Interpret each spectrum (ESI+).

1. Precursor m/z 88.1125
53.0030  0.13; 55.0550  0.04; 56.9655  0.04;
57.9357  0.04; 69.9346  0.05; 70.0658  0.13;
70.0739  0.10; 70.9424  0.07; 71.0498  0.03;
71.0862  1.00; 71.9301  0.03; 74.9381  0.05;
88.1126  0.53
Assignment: Best ion formula, uncertain: C5H14N+. Likely class: Organonitrogen compounds. (p = 0.87). RT 3.1 min.
Peak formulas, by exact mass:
  m/z 88.1126 precursor
  m/z 71.0862 C5H11+

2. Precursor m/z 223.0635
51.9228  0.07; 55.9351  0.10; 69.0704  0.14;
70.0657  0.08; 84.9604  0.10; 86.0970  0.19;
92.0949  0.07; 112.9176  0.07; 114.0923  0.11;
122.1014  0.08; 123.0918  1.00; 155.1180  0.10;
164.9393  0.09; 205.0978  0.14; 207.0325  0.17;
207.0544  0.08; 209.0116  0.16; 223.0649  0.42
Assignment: Low-mass fragments fit 123.0918 C7H11N2+, 70.0657 C4H8N+, 69.0704 C5H9+. RT 3.1 min.

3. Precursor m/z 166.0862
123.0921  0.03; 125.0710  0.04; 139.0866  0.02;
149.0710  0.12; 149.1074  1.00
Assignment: Best ion formula, uncertain: C9H12NO2+. Much of the strong signal is not assigned to this ion. RT 3.1 min.

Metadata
Sample origin: Caenorhabditis elegans
MS platform: Q Exactive HF
Study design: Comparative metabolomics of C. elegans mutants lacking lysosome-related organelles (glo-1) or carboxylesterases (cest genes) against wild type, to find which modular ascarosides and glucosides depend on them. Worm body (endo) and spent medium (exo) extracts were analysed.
Sample: genotype: wild type (N2); method: MS2 acquisition: top5; material: spent medium (exo-metabolome)
Dataset: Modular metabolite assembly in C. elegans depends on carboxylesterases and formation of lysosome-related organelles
